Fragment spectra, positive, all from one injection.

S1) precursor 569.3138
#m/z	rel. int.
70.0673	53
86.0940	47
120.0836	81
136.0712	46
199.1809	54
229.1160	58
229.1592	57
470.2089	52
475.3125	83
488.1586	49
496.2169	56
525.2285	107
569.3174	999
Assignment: Tentative composition C24H50NaO13+. Another ion of the same compound would help confirm this. Retention 3.5 min.

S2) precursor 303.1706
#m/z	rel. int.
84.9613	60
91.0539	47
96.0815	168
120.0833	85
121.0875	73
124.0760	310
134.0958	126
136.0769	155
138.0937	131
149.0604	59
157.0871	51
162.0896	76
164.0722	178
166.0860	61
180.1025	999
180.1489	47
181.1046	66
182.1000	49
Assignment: Tentative composition C17H23N2O3+. May be an in-source fragment. (p = 0.76). Retention 3.6 min.
Peak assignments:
- 180.1025: C10H14NO2+
- 166.0860: C9H12NO2+
- 164.0722: C9H10NO2+
- 157.0871: C8H13O3+
- 149.0604: C9H9O2+
- 136.0769: C8H10NO+
- 124.0760: C7H10NO+
- 96.0815: C6H10N+
- 91.0539: C7H7+

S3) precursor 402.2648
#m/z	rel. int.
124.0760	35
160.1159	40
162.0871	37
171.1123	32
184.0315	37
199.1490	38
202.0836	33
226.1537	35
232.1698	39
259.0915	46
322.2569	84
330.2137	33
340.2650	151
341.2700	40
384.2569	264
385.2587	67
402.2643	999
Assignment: Tentative composition C24H36NO4+. A better scan would help confirm this. (p = 0.81). Retention 3.6 min.
Chance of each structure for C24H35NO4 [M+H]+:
- Aspochalasin M, CC1=CC2C=C(C)C(C)C3C(CC(C)C)NC(=O)C23C(=O)CCC(O)C(=O)CC1: 0.09
- Aspergillin PZ, CC1=CC2C3C(CC(=O)C24C(=O)NC(CC(C)C)C4C1C)C1OC3(C)CCC1O: 0.06
- Aspochalasin D, CC1=CC2C=C(C)C(C)C3C(CC(C)C)N=C(O)C23C(=O)C=CC(O)C(O)CC1: 0.04
- none of these: 0.81
Peak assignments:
- 402.2643: C24H36NO4+ precursor
- 384.2569: C24H34NO3+ (H2O lost)
- 340.2650: C23H34NO+ (CH2O3 lost)
- 232.1698: C15H22NO+
- 199.1490: C15H19+
- 124.0760: C7H10NO+

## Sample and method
Sample origin: Acinonyx jubatus
Instrument: maXis
Preparation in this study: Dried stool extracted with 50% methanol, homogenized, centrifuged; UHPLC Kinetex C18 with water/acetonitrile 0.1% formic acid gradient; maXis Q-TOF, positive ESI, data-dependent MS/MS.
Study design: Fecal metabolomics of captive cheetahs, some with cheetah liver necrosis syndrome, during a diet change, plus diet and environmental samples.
Health: healthy
Material: feces
Data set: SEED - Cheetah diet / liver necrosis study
